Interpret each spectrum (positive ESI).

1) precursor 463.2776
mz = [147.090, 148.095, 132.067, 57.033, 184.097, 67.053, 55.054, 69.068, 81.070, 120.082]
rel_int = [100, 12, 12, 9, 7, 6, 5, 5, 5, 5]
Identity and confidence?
Small ions: 57.033 C3H5O+, 55.054 C4H7+. Eluted at 1.8 min.

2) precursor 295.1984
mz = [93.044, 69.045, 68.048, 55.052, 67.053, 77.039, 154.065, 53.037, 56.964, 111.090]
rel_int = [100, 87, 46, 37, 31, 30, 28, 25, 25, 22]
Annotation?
Small ions: 77.039 C6H5+, 69.045 C3H5N2+. Ranked ion formulas (unconfirmed): C16H27N2O3+, score 0.14. Eluted at 1.7 min.

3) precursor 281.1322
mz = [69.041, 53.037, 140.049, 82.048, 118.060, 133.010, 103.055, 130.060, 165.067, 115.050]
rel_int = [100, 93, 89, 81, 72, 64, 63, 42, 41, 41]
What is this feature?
No annotation. Eluted at 1.7 min.

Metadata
Organism: Antarctic bacteria
MS platform: Agilent QTOF
Study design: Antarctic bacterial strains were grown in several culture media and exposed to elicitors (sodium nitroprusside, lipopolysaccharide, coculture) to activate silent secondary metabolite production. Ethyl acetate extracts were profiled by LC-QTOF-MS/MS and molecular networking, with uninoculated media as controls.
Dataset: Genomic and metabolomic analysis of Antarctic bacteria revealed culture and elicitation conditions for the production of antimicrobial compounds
